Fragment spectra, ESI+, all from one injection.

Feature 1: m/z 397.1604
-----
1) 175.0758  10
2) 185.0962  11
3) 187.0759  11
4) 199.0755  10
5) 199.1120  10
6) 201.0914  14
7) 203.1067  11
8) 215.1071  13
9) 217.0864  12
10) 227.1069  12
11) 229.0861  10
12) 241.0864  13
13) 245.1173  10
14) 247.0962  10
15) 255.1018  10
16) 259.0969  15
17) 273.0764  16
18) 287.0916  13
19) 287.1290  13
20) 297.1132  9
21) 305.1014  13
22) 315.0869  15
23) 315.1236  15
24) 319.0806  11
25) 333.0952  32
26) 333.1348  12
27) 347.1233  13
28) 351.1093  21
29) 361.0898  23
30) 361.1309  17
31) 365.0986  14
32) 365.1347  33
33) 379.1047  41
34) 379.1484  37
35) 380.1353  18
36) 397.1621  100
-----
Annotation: Reads as calcium adduct ion (CaC12H32NO9Na+). Confidence 0.69. Eluted at 507 s.

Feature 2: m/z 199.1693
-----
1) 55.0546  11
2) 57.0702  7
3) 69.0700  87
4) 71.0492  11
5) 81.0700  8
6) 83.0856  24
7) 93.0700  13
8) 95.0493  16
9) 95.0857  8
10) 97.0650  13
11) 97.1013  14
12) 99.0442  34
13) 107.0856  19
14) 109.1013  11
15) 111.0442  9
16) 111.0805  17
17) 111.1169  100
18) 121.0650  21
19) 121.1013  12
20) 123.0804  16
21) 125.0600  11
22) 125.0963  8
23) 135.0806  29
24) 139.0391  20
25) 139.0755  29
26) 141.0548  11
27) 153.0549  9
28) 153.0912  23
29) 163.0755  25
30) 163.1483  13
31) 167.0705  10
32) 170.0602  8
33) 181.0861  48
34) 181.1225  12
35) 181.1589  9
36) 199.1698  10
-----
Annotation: Ion C12H23O2+, likely [M+H]+ of C12H22O2; structure open. Confidence 0.78. Eluted at 508 s.
Annotated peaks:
  m/z 55.0546 C4H7+
  m/z 57.0702 C4H9+
  m/z 69.0700 C5H9+
  m/z 71.0492 C4H7O+
  m/z 81.0700 C6H9+
  m/z 83.0856 C6H11+
  m/z 93.0700 C7H9+
  m/z 95.0493 C6H7O+
  m/z 95.0857 C7H11+
  m/z 97.0650 C6H9O+
  m/z 97.1013 C7H13+
  m/z 99.0442 C5H7O2+
  m/z 107.0856 C8H11+ (loss of C4H12O2)
  m/z 109.1013 C8H13+ (loss of C4H10O2)
  m/z 111.0805 C7H11O+ (loss of C5H12O)
  m/z 111.1169 C8H15+ (loss of C4H8O2)
  m/z 121.1013 C9H13+ (loss of C3H10O2)
  m/z 125.0963 C8H13O+ (loss of C4H10O)
  m/z 163.1483 C12H19+ (loss of 2 H2O)
  m/z 181.1589 C12H21O+ (loss of H2O)
  m/z 199.1698 precursor

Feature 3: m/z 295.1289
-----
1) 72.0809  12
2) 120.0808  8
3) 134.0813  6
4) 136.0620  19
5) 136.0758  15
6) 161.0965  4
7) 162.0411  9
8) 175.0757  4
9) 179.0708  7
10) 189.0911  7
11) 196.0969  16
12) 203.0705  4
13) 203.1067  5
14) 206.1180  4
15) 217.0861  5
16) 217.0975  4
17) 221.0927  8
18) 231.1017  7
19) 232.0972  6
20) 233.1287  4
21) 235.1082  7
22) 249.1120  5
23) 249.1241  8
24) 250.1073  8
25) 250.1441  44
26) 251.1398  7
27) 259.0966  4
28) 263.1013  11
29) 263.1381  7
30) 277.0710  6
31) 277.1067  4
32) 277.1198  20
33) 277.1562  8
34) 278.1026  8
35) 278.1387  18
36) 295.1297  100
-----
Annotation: The ion is C14H19N2O5+. Eluted at 508 s.

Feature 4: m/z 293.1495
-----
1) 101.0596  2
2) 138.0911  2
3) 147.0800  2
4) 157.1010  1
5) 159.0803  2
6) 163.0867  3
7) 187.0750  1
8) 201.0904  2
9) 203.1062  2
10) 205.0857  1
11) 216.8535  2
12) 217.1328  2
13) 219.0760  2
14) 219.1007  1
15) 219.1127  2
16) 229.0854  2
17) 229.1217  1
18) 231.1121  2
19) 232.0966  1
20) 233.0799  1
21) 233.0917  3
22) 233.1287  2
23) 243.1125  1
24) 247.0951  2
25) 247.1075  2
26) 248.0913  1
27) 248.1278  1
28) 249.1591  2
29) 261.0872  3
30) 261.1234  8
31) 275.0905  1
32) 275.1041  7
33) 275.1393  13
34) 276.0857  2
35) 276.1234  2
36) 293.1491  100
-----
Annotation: Ion C15H21N2O4+, likely [M+H]+ of C15H20N2O4; structure open. Confidence 0.81. Eluted at 508 s.
Annotated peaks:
  m/z 101.0596 C5H9O2+
  m/z 138.0911 C8H12NO+
  m/z 147.0800 C10H11O+
  m/z 157.1010 C12H13+
  m/z 159.0803 C11H11O+
  m/z 163.0867 C9H11N2O+
  m/z 187.0750 C12H11O2+
  m/z 201.0904 C13H13O2+ (loss of C2H8N2O2)
  m/z 203.1062 C13H15O2+ (loss of C2H6N2O2)
  m/z 205.0857 C12H13O3+ (loss of C3H8N2O)
  m/z 219.0760 C11H11N2O3+ (loss of C4H10O)
  m/z 219.1127 C12H15N2O2+ (loss of C3H6O2)
  m/z 229.0854 C14H13O3+ (loss of CH8N2O)
  m/z 231.1121 C13H15N2O2+ (loss of C2H6O2)
  m/z 232.0966 C13H14NO3+ (loss of C2H7NO)
  m/z 233.0917 C12H13N2O3+ (loss of C3H8O)
  m/z 233.1287 C13H17N2O2+ (loss of C2H4O2)
  m/z 243.1125 C14H15N2O2+ (loss of CH6O2)
  m/z 247.1075 C13H15N2O3+ (loss of C2H6O)
  m/z 248.0913 C13H14NO4+ (loss of C2H7N)
  m/z 248.1278 C14H18NO3+ (loss of CH3NO)
  m/z 249.1591 C14H21N2O2+ (loss of CO2)
  m/z 261.1234 C14H17N2O3+ (loss of CH4O)
  m/z 275.1393 C15H19N2O3+ (loss of H2O)
  m/z 276.1234 C15H18NO4+ (loss of NH3)
  m/z 293.1491 precursor

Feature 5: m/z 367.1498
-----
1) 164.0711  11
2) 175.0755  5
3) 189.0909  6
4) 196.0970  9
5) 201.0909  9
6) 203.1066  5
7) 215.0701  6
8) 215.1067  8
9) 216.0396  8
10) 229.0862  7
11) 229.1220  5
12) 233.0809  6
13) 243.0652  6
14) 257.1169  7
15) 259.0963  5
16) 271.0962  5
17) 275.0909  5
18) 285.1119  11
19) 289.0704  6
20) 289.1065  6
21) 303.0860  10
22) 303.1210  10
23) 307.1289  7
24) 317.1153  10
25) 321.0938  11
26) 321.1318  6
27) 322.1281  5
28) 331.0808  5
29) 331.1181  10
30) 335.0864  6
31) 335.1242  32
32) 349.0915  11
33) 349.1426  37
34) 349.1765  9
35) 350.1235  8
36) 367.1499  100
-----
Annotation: Neutral losses: NH3 to 350.1235, CH4O to 335.1242, C2H4O2 to 307.1289, C8H13NO5 to 164.0711. Eluted at 511 s.

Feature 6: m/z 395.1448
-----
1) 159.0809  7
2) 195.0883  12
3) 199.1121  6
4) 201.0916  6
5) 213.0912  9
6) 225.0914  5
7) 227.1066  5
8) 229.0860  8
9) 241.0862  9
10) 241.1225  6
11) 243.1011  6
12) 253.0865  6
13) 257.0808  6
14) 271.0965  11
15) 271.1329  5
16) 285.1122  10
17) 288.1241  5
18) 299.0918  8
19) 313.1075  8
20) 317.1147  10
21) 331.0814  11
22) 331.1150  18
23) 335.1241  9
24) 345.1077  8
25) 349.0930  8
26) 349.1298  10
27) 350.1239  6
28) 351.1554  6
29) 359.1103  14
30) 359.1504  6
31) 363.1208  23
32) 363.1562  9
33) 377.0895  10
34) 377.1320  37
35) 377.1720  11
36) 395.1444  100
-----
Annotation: Reads as calcium adduct ion (CaC12H27N4O8+). Confidence 0.66. Eluted at 511 s.

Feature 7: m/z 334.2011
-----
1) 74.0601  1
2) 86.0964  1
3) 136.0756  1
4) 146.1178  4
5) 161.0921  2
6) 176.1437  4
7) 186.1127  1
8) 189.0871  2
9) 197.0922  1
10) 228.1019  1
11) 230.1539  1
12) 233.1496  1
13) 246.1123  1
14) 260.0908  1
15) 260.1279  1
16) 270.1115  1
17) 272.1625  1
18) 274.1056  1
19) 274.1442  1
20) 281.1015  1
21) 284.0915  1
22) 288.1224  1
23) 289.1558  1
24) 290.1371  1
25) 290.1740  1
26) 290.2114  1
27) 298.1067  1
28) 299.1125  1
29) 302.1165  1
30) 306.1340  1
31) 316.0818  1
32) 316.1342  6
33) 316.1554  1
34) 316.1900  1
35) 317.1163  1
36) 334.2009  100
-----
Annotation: Best ion formula, uncertain: C19H28NO4+. A better scan would help confirm this. Eluted at 512 s.

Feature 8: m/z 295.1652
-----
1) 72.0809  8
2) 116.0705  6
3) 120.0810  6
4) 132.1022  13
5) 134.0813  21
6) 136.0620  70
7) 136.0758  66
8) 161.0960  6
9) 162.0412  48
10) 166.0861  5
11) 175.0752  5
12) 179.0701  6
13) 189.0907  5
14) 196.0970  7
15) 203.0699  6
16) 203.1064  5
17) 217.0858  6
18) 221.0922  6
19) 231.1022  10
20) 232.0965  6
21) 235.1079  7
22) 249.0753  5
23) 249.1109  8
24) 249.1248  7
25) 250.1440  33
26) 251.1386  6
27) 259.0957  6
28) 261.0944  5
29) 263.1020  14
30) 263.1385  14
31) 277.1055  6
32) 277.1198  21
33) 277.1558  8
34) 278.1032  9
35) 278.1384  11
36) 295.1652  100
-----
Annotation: Ion C15H23N2O4+, likely [M+H]+ of C15H22N2O4; structure open. A better scan would help confirm this. Confidence 0.92. Eluted at 512 s.
Annotated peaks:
  m/z 72.0809 C4H10N+
  m/z 116.0705 C5H10NO2+
  m/z 120.0810 C8H10N+
  m/z 132.1022 C6H14NO2+
  m/z 134.0813 C5H12NO3+
  m/z 136.0758 C8H10NO+
  m/z 161.0960 C11H13O+
  m/z 166.0861 C9H12NO2+
  m/z 175.0752 C11H11O2+
  m/z 179.0701 C10H11O3+
  m/z 189.0907 C12H13O2+
  m/z 196.0970 C10H14NO3+ (loss of C5H9NO)
  m/z 203.0699 C12H11O3+ (loss of C3H12N2O)
  m/z 203.1064 C13H15O2+ (loss of C2H8N2O2)
  m/z 217.0858 C13H13O3+ (loss of C2H10N2O)
  m/z 221.0922 C11H13N2O3+ (loss of C4H10O)
  m/z 231.1022 C14H15O3+ (loss of CH8N2O)
  m/z 232.0965 C13H14NO3+ (loss of C2H9NO)
  m/z 235.1079 C12H15N2O3+ (loss of C3H8O)
  m/z 250.1440 C14H20NO3+ (loss of CH3NO)
  m/z 251.1386 C13H19N2O3+ (loss of C2H4O)
  m/z 263.1385 C14H19N2O3+ (loss of CH4O)
  m/z 277.1558 C15H21N2O3+ (loss of H2O)
  m/z 278.1384 C15H20NO4+ (loss of NH3)
  m/z 295.1652 precursor

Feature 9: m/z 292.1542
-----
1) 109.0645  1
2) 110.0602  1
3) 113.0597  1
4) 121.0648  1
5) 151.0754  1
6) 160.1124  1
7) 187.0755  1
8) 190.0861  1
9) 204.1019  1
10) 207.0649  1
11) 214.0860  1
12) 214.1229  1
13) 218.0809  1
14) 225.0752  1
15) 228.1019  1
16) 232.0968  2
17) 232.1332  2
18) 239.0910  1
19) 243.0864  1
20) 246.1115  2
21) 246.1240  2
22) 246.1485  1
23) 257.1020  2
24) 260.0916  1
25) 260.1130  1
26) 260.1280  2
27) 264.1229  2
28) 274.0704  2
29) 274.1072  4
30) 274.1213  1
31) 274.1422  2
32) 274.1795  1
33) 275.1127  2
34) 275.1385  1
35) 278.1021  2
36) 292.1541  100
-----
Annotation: Best ion formula, uncertain: C16H22NO4+. Eluted at 512 s.

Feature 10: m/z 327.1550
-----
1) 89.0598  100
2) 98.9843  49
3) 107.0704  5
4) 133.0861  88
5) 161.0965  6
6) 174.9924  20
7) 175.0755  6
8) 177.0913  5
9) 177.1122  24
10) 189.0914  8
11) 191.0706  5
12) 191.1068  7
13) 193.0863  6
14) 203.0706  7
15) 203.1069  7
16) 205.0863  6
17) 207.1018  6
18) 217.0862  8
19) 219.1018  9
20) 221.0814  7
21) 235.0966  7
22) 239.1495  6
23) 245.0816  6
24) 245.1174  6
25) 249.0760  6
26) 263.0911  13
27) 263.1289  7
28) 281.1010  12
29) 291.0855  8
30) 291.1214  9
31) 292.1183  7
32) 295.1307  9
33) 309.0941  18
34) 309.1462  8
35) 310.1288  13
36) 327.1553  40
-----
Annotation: Best ion formula, uncertain: C15H23N2O6+. This ion alone may not settle the call. Confidence 0.77. Eluted at 512 s.
Annotated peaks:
  m/z 89.0598 C4H9O2+
  m/z 107.0704 C4H11O3+
  m/z 133.0861 C6H13O3+
  m/z 161.0965 C11H13O+
  m/z 175.0755 C11H11O2+
  m/z 177.0913 C11H13O2+
  m/z 177.1122 C8H17O4+
  m/z 189.0914 C12H13O2+
  m/z 191.0706 C11H11O3+
  m/z 191.1068 C12H15O2+
  m/z 193.0863 C11H13O3+
  m/z 203.0706 C12H11O3+
  m/z 203.1069 C13H15O2+
  m/z 205.0863 C12H13O3+
  m/z 207.1018 C12H15O3+
  m/z 217.0862 C13H13O3+
  m/z 219.1018 C13H15O3+
  m/z 221.0814 C12H13O4+
  m/z 235.0966 C13H15O4+ (loss of C2H8N2O2)
  m/z 245.0816 C14H13O4+ (loss of CH10N2O2)
  m/z 249.0760 C13H13O5+ (loss of C2H10N2O)
  m/z 263.0911 C14H15O5+ (loss of CH8N2O)
  m/z 292.1183 C15H18NO5+ (loss of H2O + NH3)
  m/z 310.1288 C15H20NO6+ (loss of NH3)
  m/z 327.1553 precursor

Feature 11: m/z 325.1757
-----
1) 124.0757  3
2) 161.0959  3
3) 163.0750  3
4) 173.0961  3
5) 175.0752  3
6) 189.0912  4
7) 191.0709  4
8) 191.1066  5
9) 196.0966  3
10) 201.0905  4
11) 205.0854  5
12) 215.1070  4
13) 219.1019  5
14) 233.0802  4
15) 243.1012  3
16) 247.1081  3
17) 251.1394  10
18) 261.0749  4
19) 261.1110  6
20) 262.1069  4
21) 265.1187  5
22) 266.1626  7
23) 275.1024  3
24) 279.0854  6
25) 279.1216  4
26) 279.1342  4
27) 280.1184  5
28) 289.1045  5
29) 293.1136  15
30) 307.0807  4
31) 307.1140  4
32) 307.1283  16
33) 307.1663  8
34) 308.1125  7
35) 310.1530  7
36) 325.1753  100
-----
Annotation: Reads as calcium adduct ion (CaC10H29N4O5+). Confidence 0.64. Eluted at 513 s.

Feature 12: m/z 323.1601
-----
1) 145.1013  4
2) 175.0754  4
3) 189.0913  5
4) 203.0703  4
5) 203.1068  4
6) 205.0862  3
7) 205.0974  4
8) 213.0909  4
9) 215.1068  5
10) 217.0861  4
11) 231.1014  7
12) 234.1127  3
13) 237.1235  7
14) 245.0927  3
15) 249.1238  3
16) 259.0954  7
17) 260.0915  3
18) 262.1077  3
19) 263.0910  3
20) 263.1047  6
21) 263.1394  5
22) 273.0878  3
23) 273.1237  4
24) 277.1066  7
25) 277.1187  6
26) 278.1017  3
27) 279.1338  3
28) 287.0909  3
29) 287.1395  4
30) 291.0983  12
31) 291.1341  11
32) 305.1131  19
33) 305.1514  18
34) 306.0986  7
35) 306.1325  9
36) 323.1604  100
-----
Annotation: Neutral losses: CH4O to 291.1341, 2 H2O to 287.1395, C2H6O to 277.1187, C2H4O2 to 263.1394. Low-mass fragments fit 145.1013 C11H13+. Eluted at 514 s.

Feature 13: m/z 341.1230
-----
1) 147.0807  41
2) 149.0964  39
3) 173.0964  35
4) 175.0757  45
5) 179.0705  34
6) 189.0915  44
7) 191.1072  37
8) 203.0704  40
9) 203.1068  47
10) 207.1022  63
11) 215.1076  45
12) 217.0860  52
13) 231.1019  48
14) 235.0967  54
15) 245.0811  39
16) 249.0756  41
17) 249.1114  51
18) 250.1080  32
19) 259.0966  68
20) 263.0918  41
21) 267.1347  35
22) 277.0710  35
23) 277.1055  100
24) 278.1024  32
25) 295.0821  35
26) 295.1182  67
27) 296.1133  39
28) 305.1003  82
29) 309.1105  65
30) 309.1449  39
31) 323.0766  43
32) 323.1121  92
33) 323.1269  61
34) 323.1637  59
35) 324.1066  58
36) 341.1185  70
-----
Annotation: Ion C16H21O8+, likely [M+H]+ of C16H20O8; structure open. Confidence 0.89. Eluted at 514 s.
Annotated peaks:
  m/z 147.0807 C10H11O+
  m/z 149.0964 C10H13O+
  m/z 173.0964 C12H13O+
  m/z 175.0757 C11H11O2+
  m/z 179.0705 C10H11O3+
  m/z 189.0915 C12H13O2+
  m/z 191.1072 C12H15O2+
  m/z 203.0704 C12H11O3+
  m/z 203.1068 C13H15O2+
  m/z 207.1022 C12H15O3+
  m/z 215.1076 C14H15O2+
  m/z 217.0860 C13H13O3+
  m/z 231.1019 C14H15O3+
  m/z 235.0967 C13H15O4+
  m/z 245.0811 C14H13O4+ (loss of C2H8O4)
  m/z 249.0756 C13H13O5+ (loss of C3H8O3)
  m/z 259.0966 C15H15O4+ (loss of CH6O4)
  m/z 263.0918 C14H15O5+ (loss of C2H6O3)
  m/z 277.0710 C14H13O6+ (loss of C2H8O2)
  m/z 295.0821 C14H15O7+ (loss of C2H6O)
  m/z 295.1182 C15H19O6+ (loss of CH2O2)
  m/z 323.1121 C16H19O7+ (loss of H2O)

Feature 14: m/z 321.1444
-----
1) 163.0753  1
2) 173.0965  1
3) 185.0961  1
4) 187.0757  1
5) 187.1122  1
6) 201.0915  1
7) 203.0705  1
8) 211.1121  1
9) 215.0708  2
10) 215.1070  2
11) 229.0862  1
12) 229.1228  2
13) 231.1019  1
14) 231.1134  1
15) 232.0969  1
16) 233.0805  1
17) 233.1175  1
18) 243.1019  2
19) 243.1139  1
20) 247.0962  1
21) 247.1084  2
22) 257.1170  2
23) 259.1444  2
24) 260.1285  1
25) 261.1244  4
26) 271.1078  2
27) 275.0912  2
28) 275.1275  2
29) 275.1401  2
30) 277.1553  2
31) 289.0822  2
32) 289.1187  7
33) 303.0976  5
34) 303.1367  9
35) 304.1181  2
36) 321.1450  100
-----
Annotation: The ion is C16H21N2O5+. Confidence 0.99. Eluted at 515 s.
Annotated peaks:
  m/z 163.0753 C10H11O2+
  m/z 173.0965 C12H13O+
  m/z 185.0961 C13H13O+
  m/z 187.0757 C12H11O2+
  m/z 187.1122 C13H15O+
  m/z 201.0915 C13H13O2+
  m/z 203.0705 C12H11O3+
  m/z 211.1121 C15H15O+
  m/z 215.0708 C13H11O3+
  m/z 215.1070 C14H15O2+
  m/z 229.0862 C14H13O3+ (loss of C2H8N2O2)
  m/z 229.1228 C15H17O2+ (loss of CH4N2O3)
  m/z 231.1019 C14H15O3+ (loss of C2H6N2O2)
  m/z 231.1134 C13H15N2O2+ (loss of C3H6O3)
  m/z 232.0969 C13H14NO3+ (loss of C3H7NO2)
  m/z 233.0805 C13H13O4+ (loss of C3H8N2O)
  m/z 233.1175 C14H17O3+ (loss of C2H4N2O2)
  m/z 243.1019 C15H15O3+ (loss of CH6N2O2)
  m/z 243.1139 C14H15N2O2+ (loss of C2H6O3)
  m/z 247.0962 C14H15O4+ (loss of C2H6N2O)
  m/z 247.1084 C13H15N2O3+ (loss of C3H6O2)
  m/z 259.1444 C15H19N2O2+ (loss of CH2O3)
  m/z 260.1285 C15H18NO3+ (loss of CH3NO2)
  m/z 261.1244 C14H17N2O3+ (loss of C2H4O2)
  m/z 271.1078 C15H15N2O3+ (loss of CH6O2)
  m/z 275.0912 C15H15O5+ (loss of CH6N2)
  m/z 275.1401 C15H19N2O3+ (loss of CH2O2)
  m/z 277.1553 C15H21N2O3+ (loss of CO2)
  m/z 289.1187 C15H17N2O4+ (loss of CH4O)
  m/z 304.1181 C16H18NO5+ (loss of NH3)
  m/z 321.1450 precursor

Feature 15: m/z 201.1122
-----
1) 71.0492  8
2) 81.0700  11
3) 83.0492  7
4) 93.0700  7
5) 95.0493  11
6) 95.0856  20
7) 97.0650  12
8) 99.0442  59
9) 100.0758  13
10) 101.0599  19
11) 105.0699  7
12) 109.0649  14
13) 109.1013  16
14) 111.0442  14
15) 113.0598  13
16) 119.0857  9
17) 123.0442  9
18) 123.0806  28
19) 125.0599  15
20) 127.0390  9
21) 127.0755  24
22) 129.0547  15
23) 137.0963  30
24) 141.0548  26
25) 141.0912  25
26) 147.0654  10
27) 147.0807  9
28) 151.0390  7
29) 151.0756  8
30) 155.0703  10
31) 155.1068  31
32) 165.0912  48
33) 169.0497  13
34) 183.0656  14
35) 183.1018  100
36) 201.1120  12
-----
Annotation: Ion C10H17O4+, likely [M+H]+ of C10H16O4; structure open. Confidence 0.88. Eluted at 515 s.
Chance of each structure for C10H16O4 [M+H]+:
  6,9-dioxo-decanoic acid, CC(=O)CCC(=O)CCCCC(=O)O (0.31)
  not listed (0.69)
Annotated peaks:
  m/z 71.0492 C4H7O+
  m/z 81.0700 C6H9+
  m/z 83.0492 C5H7O+
  m/z 93.0700 C7H9+
  m/z 95.0493 C6H7O+
  m/z 95.0856 C7H11+
  m/z 97.0650 C6H9O+
  m/z 99.0442 C5H7O2+
  m/z 101.0599 C5H9O2+
  m/z 105.0699 C8H9+ (loss of C2H8O4)
  m/z 109.0649 C7H9O+ (loss of C3H8O3)
  m/z 109.1013 C8H13+ (loss of C2H4O4)
  m/z 111.0442 C6H7O2+ (loss of C4H10O2)
  m/z 113.0598 C6H9O2+ (loss of C4H8O2)
  m/z 119.0857 C9H11+ (loss of CH6O4)
  m/z 123.0442 C7H7O2+ (loss of C3H10O2)
  m/z 123.0806 C8H11O+ (loss of C2H6O3)
  m/z 125.0599 C7H9O2+ (loss of C3H8O2)
  m/z 127.0390 C6H7O3+ (loss of C4H10O)
  m/z 127.0755 C7H11O2+ (loss of C3H6O2)
  m/z 129.0547 C6H9O3+ (loss of C4H8O)
  m/z 137.0963 C9H13O+ (loss of CH2O2 + H2O)
  m/z 141.0548 C7H9O3+ (loss of C3H8O)
  m/z 141.0912 C8H13O2+ (loss of C2H4O2)
  m/z 147.0654 C6H11O4+ (loss of C4H6)
  m/z 147.0807 C10H11O+ (loss of 3 H2O)
  m/z 151.0756 C9H11O2+ (loss of CH6O2)
  m/z 155.0703 C8H11O3+ (loss of C2H6O)
  m/z 155.1068 C9H15O2+ (loss of CH2O2)
  m/z 165.0912 C10H13O2+ (loss of 2 H2O)
  m/z 183.1018 C10H15O3+ (loss of H2O)
  m/z 201.1120 precursor

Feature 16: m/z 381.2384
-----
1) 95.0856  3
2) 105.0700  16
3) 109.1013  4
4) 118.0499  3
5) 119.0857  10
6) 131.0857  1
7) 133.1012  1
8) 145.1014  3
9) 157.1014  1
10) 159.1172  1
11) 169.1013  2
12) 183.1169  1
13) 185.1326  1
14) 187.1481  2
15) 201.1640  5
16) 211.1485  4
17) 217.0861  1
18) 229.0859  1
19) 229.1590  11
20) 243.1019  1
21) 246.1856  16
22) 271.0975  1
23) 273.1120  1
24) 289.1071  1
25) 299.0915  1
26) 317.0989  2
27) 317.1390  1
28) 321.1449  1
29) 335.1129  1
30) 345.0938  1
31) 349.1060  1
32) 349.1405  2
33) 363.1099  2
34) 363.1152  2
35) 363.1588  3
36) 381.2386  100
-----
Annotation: Low-mass fragments fit 169.1013 C13H13+, 145.1014 C11H13+, 133.1012 C10H13+, 131.0857 C10H11+, 119.0857 C9H11+, 118.0499 C4H8NO3+, 109.1013 C8H13+, 105.0700 C8H9+, 95.0856 C7H11+. Candidate ion formulas, none certain: C20H33N2O5+ (score 0.32, explains 67%). Eluted at 517 s.

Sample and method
Source given for the study: environmental samples
Extract: PPL solid-phase extraction
Material: algae extract 45% in marine DOM
Method: laboratory 24
Dataset: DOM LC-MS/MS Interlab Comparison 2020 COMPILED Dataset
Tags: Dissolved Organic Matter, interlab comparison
